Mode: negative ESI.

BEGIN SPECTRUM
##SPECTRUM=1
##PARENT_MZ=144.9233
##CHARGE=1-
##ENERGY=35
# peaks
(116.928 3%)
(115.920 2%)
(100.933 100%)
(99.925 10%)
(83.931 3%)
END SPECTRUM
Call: Likely inorganic or metal-containing ion. Confidence 0.80. Retention time: 728 s.

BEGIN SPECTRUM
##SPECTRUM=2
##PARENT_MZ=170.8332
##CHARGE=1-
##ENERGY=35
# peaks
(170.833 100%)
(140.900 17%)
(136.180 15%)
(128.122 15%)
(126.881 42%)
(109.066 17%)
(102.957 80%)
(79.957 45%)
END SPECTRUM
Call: Likely inorganic or metal-containing ion. A better scan would help confirm this. Confidence 0.78. Retention time: 729 s.

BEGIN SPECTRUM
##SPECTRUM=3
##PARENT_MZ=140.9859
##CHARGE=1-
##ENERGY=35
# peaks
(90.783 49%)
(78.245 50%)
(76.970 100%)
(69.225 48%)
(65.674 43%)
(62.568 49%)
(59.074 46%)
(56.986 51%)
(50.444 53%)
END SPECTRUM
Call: Likely inorganic or metal-containing ion. A better scan would help confirm this. Confidence 0.78. Retention time: 729 s.

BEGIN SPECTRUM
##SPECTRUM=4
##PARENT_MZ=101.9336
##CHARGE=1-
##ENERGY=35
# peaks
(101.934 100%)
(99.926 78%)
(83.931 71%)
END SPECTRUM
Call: Likely inorganic or metal-containing ion. A better scan would help confirm this. Confidence 0.78. Retention time: 732 s.

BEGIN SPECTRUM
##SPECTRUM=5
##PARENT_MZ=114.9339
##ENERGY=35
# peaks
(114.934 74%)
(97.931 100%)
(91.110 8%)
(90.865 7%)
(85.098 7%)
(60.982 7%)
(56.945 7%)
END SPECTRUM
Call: Likely inorganic or metal-containing ion. Confidence 0.65. Retention time: 729 s.

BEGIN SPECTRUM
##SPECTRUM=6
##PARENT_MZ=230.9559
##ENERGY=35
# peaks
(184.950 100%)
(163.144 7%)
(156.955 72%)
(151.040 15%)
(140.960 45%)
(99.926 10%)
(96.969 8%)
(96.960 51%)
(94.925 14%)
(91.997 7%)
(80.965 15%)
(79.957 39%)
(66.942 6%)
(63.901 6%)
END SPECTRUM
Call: Likely inorganic or metal-containing ion. Confidence 0.80. Retention time: 736 s.

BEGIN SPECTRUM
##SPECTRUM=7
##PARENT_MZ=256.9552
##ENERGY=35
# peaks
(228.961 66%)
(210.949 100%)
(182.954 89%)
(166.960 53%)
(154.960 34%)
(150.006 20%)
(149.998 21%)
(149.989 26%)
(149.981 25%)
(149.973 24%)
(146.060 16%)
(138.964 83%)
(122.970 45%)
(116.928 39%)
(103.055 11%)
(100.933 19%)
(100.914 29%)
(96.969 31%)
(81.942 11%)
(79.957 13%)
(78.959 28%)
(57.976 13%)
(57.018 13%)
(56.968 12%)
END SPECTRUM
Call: Likely inorganic or metal-containing ion. Confidence 0.80. Retention time: 736 s.

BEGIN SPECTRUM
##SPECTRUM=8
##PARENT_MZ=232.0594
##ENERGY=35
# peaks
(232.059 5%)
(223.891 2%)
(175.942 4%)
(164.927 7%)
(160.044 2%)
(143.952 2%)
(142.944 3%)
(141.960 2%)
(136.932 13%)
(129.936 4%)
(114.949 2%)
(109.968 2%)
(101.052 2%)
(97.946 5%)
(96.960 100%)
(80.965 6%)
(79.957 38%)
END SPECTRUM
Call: Likely multiply charged ion. This ion alone may not settle the call. Confidence 0.90. Retention time: 728 s.

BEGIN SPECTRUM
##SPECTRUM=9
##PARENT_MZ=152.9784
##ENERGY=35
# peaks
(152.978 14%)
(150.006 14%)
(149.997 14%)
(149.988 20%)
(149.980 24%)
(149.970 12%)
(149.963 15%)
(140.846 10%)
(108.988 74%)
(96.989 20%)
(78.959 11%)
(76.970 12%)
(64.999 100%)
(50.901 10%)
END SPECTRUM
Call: Likely inorganic or metal-containing ion. A better scan would help confirm this. Confidence 0.78. Retention time: 734 s.

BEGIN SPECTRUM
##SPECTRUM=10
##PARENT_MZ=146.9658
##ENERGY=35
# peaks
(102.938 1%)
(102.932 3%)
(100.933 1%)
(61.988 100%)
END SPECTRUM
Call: Likely inorganic or metal-containing ion. A better scan would help confirm this. Confidence 0.78. Retention time: 738 s.

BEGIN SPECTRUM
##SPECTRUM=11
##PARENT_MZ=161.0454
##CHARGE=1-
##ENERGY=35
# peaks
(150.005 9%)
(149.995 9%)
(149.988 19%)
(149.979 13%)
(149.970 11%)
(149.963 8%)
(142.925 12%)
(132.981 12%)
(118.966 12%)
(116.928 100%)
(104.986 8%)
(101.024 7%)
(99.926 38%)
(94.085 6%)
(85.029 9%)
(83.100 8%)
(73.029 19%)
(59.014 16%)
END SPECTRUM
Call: Likely inorganic or metal-containing ion. Confidence 0.80. Retention time: 733 s.

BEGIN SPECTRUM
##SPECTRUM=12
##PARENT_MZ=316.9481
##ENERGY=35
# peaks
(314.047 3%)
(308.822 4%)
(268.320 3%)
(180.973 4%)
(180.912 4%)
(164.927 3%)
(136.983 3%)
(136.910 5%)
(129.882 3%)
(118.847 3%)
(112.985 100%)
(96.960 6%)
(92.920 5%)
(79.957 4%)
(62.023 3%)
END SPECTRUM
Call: Likely inorganic or metal-containing ion. Confidence 0.80. Retention time: 729 s.

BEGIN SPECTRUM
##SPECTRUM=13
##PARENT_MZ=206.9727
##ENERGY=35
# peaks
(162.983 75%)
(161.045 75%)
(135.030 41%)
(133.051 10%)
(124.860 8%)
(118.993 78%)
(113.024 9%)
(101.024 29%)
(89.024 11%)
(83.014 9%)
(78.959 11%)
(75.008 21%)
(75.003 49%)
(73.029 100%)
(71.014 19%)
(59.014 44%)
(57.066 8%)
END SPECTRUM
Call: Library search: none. Formula: undetermined. Neutral losses: CO2 to 162.983. The spectrum may be mixed. Retention time: 739 s.

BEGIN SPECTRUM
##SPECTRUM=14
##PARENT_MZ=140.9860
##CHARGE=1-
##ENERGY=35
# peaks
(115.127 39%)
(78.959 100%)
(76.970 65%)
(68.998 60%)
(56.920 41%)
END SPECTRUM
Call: Likely inorganic or metal-containing ion. Confidence 0.80. Retention time: 734 s.

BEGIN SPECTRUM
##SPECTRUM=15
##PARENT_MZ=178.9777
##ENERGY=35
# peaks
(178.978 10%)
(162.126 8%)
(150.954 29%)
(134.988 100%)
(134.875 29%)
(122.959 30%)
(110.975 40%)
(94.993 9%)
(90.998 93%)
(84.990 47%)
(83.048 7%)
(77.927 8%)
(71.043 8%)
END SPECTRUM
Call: Likely inorganic or metal-containing ion. Confidence 0.80. Retention time: 735 s.

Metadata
Organism or sample type: Homo sapiens
Instrument: Thermo Fusion Tribrid Orbitrap
Preparation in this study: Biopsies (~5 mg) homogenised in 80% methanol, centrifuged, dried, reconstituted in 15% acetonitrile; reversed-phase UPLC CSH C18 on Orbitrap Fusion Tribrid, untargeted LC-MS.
This injection: clinical group: ulcerative colitis; material: colon biopsy; treatment: before FMT-AID; sample source: Biopsy; factor: Pre-FMT
Data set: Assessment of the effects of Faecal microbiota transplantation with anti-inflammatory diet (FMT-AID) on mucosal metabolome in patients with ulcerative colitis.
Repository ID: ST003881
